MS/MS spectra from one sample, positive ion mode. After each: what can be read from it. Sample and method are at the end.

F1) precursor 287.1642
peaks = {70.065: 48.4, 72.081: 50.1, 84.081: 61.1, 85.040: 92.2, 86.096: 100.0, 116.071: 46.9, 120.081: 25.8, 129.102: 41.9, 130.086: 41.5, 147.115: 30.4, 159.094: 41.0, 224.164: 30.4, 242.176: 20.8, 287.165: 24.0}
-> Low-mass fragments fit 120.081 C8H10N+, 86.096 C5H12N+, 85.040 C3H5N2O+, 84.081 C5H10N+, 72.081 C4H10N+, 70.065 C4H8N+. RT 129 s.

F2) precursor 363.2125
peaks = {70.065: (58.3, "C4H8N+"), 72.081: (56.8, "C4H10N+"), 86.097: (30.2, "C5H12N+"), 116.071: (15.1, "C5H10NO2+"), 120.081: (49.4, "C8H10N+"), 150.091: (41.5, "C9H12NO+"), 152.107: (13.3, "C9H14NO+"), 169.133: (15.9, "C9H17N2O+"), 186.113: (23.4, "C9H16NO3+"), 215.139: (14.1, "C10H19N2O3+"), 219.150: (21.1, "C13H19N2O+"), 309.180: (100.0, "C16H25N2O4+ (3 H2O lost)"), 310.184: 23.7, 327.191: (10.6, "C16H27N2O5+ (2 H2O lost)")}
-> C16H31N2O7+; most likely C16H30N2O7 as [M+H]+. No structure assigned. Confidence 0.88. RT 138 s.

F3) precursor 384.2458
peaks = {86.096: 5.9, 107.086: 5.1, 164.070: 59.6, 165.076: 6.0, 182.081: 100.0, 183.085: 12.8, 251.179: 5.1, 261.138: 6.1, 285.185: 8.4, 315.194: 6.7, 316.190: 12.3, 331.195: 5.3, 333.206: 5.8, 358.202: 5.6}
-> Low-mass fragments fit 107.086 C8H11+, 86.096 C5H12N+. RT 178 s.

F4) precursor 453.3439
peaks = {70.065: (49.6, "C4H8N+"), 72.081: (27.0, "C4H10N+"), 84.081: (20.0, "C5H10N+"), 86.096: (61.4, "C5H12N+"), 96.082: (17.0, "C6H10N+"), 114.091: (48.5, "C6H12NO+"), 120.081: (24.9, "C8H10N+"), 136.076: (65.5, "C8H10NO+"), 209.165: (46.3, "C12H21N2O+"), 226.192: (14.6, "C12H24N3O+"), 322.248: (39.8, "C18H32N3O2+"), 435.333: (62.7, "C24H43N4O3+ (H2O lost)"), 436.335: 22.1, 453.344: (100.0, "C24H45N4O4+ (precursor)")}
-> Best ion formula, uncertain: C24H45N4O4+. Confidence 0.60. RT 148 s.

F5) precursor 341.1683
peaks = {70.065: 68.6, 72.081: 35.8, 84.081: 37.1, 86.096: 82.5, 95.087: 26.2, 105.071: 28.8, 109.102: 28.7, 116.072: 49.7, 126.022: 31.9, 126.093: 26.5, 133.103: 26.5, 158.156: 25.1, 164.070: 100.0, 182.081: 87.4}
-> Low-mass fragments fit 95.087 C7H11+, 86.096 C5H12N+, 84.081 C5H10N+, 72.081 C4H10N+, 70.065 C4H8N+. RT 166 s.

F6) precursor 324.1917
peaks = {70.065: (21.9, "C4H8N+"), 72.081: (15.8, "C4H10N+"), 84.081: (18.2, "C5H10N+"), 86.097: (63.6, "C5H12N+"), 120.081: (17.6, "C8H10N+"), 129.102: (9.9, "C6H13N2O+"), 136.076: (8.8, "C8H10NO+"), 147.115: 7.2, 163.086: (13.4, "C9H11N2O+"), 181.097: (100.0, "C9H13N2O2+"), 182.103: 10.6, 208.061: 12.5, 211.106: (29.3, "C8H16N2NaO3+"), 324.189: (53.6, "C14H27N3NaO4+ (precursor)")}
-> Best ion formula, uncertain: C14H27N3NaO4+. Confidence 0.50. RT 137 s.

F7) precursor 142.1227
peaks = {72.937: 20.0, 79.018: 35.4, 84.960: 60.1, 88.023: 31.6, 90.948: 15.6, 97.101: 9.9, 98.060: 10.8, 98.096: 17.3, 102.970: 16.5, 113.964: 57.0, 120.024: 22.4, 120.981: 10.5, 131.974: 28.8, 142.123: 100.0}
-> Best ion formula, uncertain: C8H16NO+. Another ion of the same compound would help confirm this. Some main peaks are unassigned, so the spectrum may be mixed. RT 174 s.

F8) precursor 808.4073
peaks = {70.065: (100.0, "C4H8N+"), 86.096: (37.9, "C5H12N+"), 136.076: (7.8, "C8H10NO+"), 141.103: (5.8, "C7H13N2O+"), 182.081: (15.5, "C9H12NO3+"), 185.092: (28.1, "C8H13N2O3+"), 187.144: (53.5, "C9H19N2O2+"), 213.087: (58.8, "C9H13N2O4+"), 215.139: (37.7, "C10H19N2O3+"), 269.113: (11.0, "C12H17N2O5+"), 300.119: (20.0, "C12H18N3O6+"), 463.181: 7.3, 481.193: 46.3, 482.196: 14.8}
-> C37H58N7O13+; most likely C37H57N7O13 as [M+H]+. No structure assigned. Confidence 0.74. RT 158 s.

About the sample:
Organism: Mus musculus
Instrument: Q-Exactive
Preparation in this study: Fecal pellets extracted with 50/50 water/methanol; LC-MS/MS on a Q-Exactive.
This injection: latitude and longitude as deposited: 32.84 N, 117.26 W; material: feces; medium: high-fat diet; time: collection 2; dose: 4 weeks; genotype: LDLR knockout; cage: 11; treatment: room air control; extract: 50/50 water/methanol; setting: On counter
Study: Mouse Fecal Metabolites
